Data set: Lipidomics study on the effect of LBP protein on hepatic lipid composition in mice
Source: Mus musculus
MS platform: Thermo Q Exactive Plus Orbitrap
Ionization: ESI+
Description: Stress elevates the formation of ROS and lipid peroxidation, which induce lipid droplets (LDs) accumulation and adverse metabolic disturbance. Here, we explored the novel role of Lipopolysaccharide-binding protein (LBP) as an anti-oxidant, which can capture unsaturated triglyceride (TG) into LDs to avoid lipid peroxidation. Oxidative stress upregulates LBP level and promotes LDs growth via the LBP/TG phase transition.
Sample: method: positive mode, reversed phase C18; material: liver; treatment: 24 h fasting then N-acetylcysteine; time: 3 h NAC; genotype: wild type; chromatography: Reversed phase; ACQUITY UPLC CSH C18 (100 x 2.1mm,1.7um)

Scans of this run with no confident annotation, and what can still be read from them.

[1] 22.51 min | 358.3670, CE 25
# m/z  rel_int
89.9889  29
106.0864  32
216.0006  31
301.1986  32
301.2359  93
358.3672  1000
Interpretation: Tentative composition C22H48NO2+.

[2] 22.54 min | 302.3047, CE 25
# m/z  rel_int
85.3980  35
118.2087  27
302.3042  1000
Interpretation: Tentative composition C18H40NO2+. This scan alone may not settle the call.

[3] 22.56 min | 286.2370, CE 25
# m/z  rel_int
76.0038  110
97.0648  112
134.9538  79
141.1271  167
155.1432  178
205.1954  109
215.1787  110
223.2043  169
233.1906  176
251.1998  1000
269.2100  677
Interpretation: C16H32NO3+; most likely C16H28O3 as [M+NH4]+. No structure assigned.

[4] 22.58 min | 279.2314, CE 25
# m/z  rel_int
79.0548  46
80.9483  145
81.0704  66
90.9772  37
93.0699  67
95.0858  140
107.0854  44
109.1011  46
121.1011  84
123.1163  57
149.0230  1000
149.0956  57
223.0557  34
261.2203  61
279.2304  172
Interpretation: Composition C18H31O2+; not identified further. The spectrum may be mixed.

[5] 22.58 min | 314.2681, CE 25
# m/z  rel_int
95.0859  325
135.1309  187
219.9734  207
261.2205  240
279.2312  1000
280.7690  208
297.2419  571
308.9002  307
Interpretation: C18H36NO3+; most likely C18H32O3 as [M+NH4]+. No structure assigned.
Peak assignments: m/z 297.2419 C18H33O3+; m/z 279.2312 C18H31O2+; m/z 95.0859 C7H11+

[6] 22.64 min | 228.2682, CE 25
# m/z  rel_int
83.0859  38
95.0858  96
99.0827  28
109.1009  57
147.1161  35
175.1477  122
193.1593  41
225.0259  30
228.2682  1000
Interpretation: Tentative composition C15H34N+. This scan alone may not settle the call. The spectrum may be mixed.

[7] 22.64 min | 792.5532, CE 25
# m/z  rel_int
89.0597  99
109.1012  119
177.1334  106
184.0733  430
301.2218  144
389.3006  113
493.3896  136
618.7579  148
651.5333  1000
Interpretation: Composition C45H79NO8P+; not identified further.

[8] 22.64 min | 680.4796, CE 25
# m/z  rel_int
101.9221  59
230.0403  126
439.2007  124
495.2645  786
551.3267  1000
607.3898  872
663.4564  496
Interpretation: Composition C42H67NO4P+; not identified further. Class: Organic phosphoric acids and derivatives.
Peak assignments: m/z 663.4564 C42H64O4P+; m/z 607.3898 C38H56O4P+; m/z 495.2645 C30H40O4P+

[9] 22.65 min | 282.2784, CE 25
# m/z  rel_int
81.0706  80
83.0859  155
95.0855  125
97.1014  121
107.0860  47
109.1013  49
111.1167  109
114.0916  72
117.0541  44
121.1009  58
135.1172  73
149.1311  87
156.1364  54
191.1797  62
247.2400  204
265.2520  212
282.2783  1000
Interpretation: Tentatively the lipid FA 18:1 amide (C18H35NO, [M+H]+).
Peak assignments: m/z 282.2783 precursor; m/z 265.2520 C18H33O+; m/z 135.1172 C10H15+; m/z 121.1009 C9H13+; m/z 114.0916 C6H12NO+; m/z 111.1167 C8H15+; m/z 109.1013 C8H13+; m/z 107.0860 C8H11+; m/z 97.1014 C7H13+; m/z 95.0855 C7H11+; m/z 83.0859 C6H11+; m/z 81.0706 C6H9+

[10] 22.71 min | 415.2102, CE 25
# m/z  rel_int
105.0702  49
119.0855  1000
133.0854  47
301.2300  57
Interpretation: Tentative composition C24H31O6+.
Peak assignments: m/z 119.0855 C9H11+; m/z 105.0702 C8H9+
Chance of each structure for C24H30O6 [M+H]+: Dimethyldibenzylidene sorbitol, Cc1ccc(C2OC3COC(c4ccc(C)c(C)c4)OC3C(C(O)CO)O2)cc1C (23%); CCc1ccc(C2OC3COC(c4ccc(CC)cc4)OC3C(C(O)CO)O2)cc1 (5%); other (72%)

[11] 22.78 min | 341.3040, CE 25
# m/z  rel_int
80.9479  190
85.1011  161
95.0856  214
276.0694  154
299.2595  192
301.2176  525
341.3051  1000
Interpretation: Composition C21H41O3+; not identified further. This scan alone may not settle the call.

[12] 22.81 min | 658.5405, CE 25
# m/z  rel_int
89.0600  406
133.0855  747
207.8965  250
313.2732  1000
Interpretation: C41H72NO5+; most likely C41H68O5 as [M+NH4]+. No structure assigned. This scan alone may not settle the call.
Peak assignments: m/z 313.2732 C19H37O3+

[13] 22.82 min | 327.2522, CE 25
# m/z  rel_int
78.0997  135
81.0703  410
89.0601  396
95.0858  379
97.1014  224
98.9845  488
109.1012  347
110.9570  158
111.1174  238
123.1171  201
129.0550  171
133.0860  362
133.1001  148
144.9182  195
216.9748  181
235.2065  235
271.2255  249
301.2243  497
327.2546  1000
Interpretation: Tentative composition C19H35O4+.
Peak assignments: m/z 327.2546 precursor; m/z 235.2065 C16H27O+; m/z 129.0550 C6H9O3+; m/z 123.1171 C9H15+; m/z 111.1174 C8H15+; m/z 109.1012 C8H13+; m/z 97.1014 C7H13+; m/z 95.0858 C7H11+; m/z 81.0703 C6H9+

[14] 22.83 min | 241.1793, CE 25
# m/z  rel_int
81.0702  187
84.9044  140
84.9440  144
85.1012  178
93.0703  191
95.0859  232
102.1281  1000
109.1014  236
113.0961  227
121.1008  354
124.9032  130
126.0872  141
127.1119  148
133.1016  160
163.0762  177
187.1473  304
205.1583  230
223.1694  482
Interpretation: Composition C14H25O3+; not identified further. The spectrum may be mixed.
Peak assignments: m/z 223.1694 C14H23O2+; m/z 205.1583 C14H21O+; m/z 127.1119 C8H15O+; m/z 121.1008 C9H13+; m/z 113.0961 C7H13O+; m/z 109.1014 C8H13+; m/z 95.0859 C7H11+; m/z 93.0703 C7H9+; m/z 85.1012 C6H13+; m/z 81.0702 C6H9+

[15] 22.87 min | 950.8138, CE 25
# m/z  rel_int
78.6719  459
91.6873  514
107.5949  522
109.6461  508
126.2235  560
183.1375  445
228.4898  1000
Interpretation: Tentative composition C61H108NO6+. This scan alone may not settle the call. Some main peaks are unassigned, so the spectrum may be mixed.

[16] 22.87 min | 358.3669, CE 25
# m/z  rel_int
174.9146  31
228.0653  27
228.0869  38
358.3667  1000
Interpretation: Tentative composition C22H48NO2+.
